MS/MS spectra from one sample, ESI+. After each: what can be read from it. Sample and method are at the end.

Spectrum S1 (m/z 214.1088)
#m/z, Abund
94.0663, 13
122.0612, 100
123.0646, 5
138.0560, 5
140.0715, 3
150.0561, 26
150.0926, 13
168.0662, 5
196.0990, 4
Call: Best ion formula, uncertain: C10H16NO4+. This spectrum alone may not be enough to confirm it. Confidence 0.81. Elutes at 3.3 min.
Assigned peaks: m/z 94.0663 C6H8N+ (C4H8O4 lost) | m/z 122.0612 C7H8NO+ (C3H8O3 lost) | m/z 138.0560 C7H8NO2+ (C3H8O2 lost) | m/z 150.0561 C8H8NO2+ (C2H8O2 lost) | m/z 150.0926 C9H12NO+ (CH2O2 + H2O lost) | m/z 168.0662 C8H10NO3+ (C2H6O lost)

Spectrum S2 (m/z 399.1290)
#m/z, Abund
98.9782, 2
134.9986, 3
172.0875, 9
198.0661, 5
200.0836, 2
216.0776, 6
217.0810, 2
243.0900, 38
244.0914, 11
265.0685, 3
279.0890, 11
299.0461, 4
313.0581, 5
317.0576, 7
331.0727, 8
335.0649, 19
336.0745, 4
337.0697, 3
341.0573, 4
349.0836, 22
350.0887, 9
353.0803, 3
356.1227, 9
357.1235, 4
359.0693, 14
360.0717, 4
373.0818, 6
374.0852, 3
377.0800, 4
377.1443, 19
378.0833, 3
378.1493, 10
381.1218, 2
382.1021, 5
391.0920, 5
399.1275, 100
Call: Precursor loses NH3 to 382.1021, HNCO to 356.1227. Elutes at 3.3 min.

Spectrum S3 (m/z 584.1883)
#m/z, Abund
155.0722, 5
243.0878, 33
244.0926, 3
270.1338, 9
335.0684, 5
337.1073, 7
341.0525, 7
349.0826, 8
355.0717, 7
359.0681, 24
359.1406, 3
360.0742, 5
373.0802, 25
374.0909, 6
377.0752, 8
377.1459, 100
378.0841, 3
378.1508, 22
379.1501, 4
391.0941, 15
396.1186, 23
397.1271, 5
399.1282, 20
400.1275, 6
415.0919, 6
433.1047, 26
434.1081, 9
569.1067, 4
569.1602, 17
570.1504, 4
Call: No confident match or formula. Elutes at 3.3 min.

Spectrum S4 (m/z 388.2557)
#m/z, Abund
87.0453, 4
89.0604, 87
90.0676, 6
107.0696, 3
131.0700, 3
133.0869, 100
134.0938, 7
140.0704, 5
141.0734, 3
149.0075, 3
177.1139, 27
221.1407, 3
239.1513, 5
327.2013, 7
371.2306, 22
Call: [M+NH4]+ of C16H34O9, probably Octaethylene glycol, OCCOCCOCCOCCOCCOCCOCCOCCO. Likely class: Organooxygen compounds. Confidence 0.89. Elutes at 3.3 min.
Assigned peaks: m/z 87.0453 C4H7O2+ | m/z 89.0604 C4H9O2+ from *CCOCCO | m/z 133.0869 C6H13O3+ from *CCOCCOCCO | m/z 177.1139 C8H17O4+ from *CCOCCOCCOCCO | m/z 239.1513 C10H23O6+ from *OCCOCCOCCOCCOCCO | m/z 371.2306 C16H35O9+ (NH3 lost)
Ranked candidates for C16H34O9 [M+NH4]+: Octaethylene glycol, OCCOCCOCCOCCOCCOCCOCCOCCO 89% | none of these 11%

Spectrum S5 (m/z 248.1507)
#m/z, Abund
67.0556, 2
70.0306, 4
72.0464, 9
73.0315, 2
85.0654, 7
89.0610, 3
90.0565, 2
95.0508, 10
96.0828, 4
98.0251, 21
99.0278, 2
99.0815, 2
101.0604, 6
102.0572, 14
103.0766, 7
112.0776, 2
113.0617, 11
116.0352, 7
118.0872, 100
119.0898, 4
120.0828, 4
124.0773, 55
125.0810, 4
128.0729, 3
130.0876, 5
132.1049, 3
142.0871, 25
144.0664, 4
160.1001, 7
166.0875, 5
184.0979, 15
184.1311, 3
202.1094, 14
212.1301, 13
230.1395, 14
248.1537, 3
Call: [M+H]+ of C11H21NO5, probably CCOC(=O)CCNC(=O)C(O)C(C)(C)CO. Confidence 0.72. Elutes at 3.4 min.
Assigned peaks: m/z 85.0654 C5H9O+ (C6H13NO4 lost) | m/z 95.0508 C6H7O+ (C5H15NO4 lost) | m/z 98.0251 C4H4NO2+ (C7H18O3 lost) | m/z 101.0604 C5H9O2+ (C6H13NO3 lost) | m/z 103.0766 C5H11O2+ (C6H11NO3 lost) | m/z 113.0617 C6H9O2+ (C5H13NO3 lost) | m/z 116.0352 C4H6NO3+ (C7H16O2 lost) | m/z 118.0872 C5H12NO2+ from *NCCC(=O)OCC | m/z 124.0773 C7H10NO+ (C4H12O4 lost) | m/z 130.0876 C6H12NO2+ (C5H10O3 lost) | m/z 142.0871 C7H12NO2+ (C4H10O3 lost) | m/z 166.0875 C9H12NO2+ (C2H10O3 lost) | m/z 184.0979 C9H14NO3+ (C2H8O2 lost) | m/z 202.1094 C9H16NO4+ (C2H6O lost) | m/z 212.1301 C11H18NO3+ (2 H2O lost) | m/z 248.1537 C11H22NO5+ (precursor)
Ranked candidates for C11H21NO5 [M+H]+: CCOC(=O)CCNC(=O)C(O)C(C)(C)CO 72% | none of these 28%

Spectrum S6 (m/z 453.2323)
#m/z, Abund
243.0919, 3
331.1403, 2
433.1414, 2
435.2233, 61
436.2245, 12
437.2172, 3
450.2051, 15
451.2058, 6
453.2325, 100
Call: Candidate ion formulas, none certain: C25H30FN4O3+, score 0.14. Precursor loses H2O to 435.2233. Elutes at 3.4 min.

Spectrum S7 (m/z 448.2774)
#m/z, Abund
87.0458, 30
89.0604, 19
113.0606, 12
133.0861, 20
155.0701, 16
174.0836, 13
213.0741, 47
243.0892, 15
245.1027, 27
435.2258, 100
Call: Small ions: 89.0604 C4H9O2+, 87.0458 C4H7O2+. Possible markers: 89.0604 (polyethylene glycol unit). Elutes at 3.4 min.

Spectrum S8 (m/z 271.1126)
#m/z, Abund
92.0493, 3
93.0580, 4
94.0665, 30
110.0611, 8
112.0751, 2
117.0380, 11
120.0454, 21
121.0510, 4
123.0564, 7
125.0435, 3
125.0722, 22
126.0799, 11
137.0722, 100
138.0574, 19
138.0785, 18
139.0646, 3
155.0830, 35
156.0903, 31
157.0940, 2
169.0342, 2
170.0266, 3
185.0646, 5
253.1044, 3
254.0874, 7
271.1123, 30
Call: Candidate ion formulas, none certain: C12H19N2O3S+, score 0.84. The first would be C12H18N2O3S as [M+H]+. Under C12H19N2O3S+: main product ions: 254.0874 C12H16NO3S+, 185.0646 C9H13O2S+, 155.0830 C7H11N2O2+, 137.0722 C7H9N2O+, 125.0722 C6H9N2O+, 123.0564 C6H7N2O+, 120.0454 C7H6NO+, 117.0380 C5H9OS+, 110.0611 C6H8NO+, 94.0665 C6H8N+. Elutes at 3.4 min.

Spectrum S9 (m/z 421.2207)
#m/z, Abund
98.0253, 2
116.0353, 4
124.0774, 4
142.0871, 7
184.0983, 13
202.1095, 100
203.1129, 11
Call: Tentatively CC(C)(CO)C(O)C(=O)NCCC(=O)OCC(C)(C)C(O)C(=O)NCCC(=O)O or a related isomer (C18H32N2O9, [M+H]+). Confidence 0.51. Elutes at 3.5 min.
Assigned peaks: m/z 142.0871 C7H12NO2+ | m/z 184.0983 C9H14NO3+ | m/z 202.1095 C9H16NO4+
Ranked candidates for C18H32N2O9 [M+H]+: CC(C)(CO)C(O)C(=O)NCCC(=O)OCC(C)(C)C(O)C(=O)NCCC(=O)O 28% | CC(C)(CO)C(O)C(=O)NCCC(=O)OC(=O)CCNC(=O)C(O)C(C)(C)CO 26% | none of these 46%

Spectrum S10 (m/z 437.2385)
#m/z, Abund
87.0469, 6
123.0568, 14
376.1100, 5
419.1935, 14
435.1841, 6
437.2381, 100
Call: The ion is C18H38NaO10+. Another ion of the same compound would help confirm this. Elutes at 3.5 min.

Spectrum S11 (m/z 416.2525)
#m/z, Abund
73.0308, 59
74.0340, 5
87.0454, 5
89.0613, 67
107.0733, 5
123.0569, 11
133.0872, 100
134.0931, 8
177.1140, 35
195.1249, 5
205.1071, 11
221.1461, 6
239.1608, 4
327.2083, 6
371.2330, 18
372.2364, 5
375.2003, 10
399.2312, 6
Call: C17H38NO10+; most likely C17H34O10 as [M+NH4]+. No structure assigned. Confidence 0.87. Elutes at 3.7 min.
Assigned peaks: m/z 87.0454 C4H7O2+ | m/z 89.0613 C4H9O2+ | m/z 133.0872 C6H13O3+ | m/z 177.1140 C8H17O4+ | m/z 195.1249 C8H19O5+ | m/z 371.2330 C16H35O9+ (CH3NO lost)
Ranked candidates for C17H34O10 [M+NH4]+: O=COCCOCCOCCOCCOCCOCCOCCOCCO (in silico) 21% | none of these 79%

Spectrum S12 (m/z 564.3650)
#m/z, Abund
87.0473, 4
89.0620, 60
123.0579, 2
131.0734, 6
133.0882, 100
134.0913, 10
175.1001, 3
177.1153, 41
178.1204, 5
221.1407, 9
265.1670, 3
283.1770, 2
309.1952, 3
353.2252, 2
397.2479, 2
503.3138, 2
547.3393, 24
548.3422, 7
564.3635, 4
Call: Best ion formula, uncertain: C24H54NO13+. This scan alone may not settle the call. Elutes at 3.8 min.

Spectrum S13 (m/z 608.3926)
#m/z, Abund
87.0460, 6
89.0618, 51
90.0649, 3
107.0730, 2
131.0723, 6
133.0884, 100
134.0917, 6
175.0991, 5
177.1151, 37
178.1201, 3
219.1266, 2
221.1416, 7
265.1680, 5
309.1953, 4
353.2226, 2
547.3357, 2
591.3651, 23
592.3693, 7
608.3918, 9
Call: Precursor loses NH3 to 591.3651. Small ions: 131.0723 C6H11O3+. Elutes at 3.9 min.

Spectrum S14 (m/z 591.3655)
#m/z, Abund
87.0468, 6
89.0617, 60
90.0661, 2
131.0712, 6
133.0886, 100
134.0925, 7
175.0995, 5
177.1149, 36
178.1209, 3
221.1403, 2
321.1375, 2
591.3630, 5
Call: Best ion formula, uncertain: C26H55O14+. Another ion of the same compound would help confirm this. Much of the strong signal is not assigned to this ion. Elutes at 3.9 min.

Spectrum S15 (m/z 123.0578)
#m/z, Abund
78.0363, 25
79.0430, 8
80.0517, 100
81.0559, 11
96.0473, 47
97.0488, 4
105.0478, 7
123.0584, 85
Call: Precursor loses HCN to 96.0473, HNCO to 80.0517, CH3NO to 78.0363. Elutes at 3.9 min.

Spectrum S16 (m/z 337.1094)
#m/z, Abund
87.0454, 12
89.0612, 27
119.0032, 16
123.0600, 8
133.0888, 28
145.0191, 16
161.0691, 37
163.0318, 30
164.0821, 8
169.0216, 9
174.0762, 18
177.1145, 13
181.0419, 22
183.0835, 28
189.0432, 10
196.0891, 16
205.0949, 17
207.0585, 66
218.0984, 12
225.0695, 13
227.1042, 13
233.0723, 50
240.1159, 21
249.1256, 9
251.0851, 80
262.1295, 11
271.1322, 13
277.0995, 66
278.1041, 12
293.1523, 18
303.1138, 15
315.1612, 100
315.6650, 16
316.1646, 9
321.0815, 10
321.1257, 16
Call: Precursor loses C2H8NO4P to 196.0891. Small ions: 89.0612 C4H9O2+, 87.0454 C4H7O2+. Possible markers: 89.0612 (polyethylene glycol unit). Elutes at 4.0 min.

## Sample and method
Source given for the study: food metagenome
Acquired on: maXis
Preparation in this study: Standard ethanol extraction of food; C18 reversed-phase UHPLC, Bruker maXis Impact, positive polarity LC-MS/MS.
Extract: ethanol
Method: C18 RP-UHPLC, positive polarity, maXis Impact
Material: food
Data set: GFOP - Food - Plate9 complex
MassIVE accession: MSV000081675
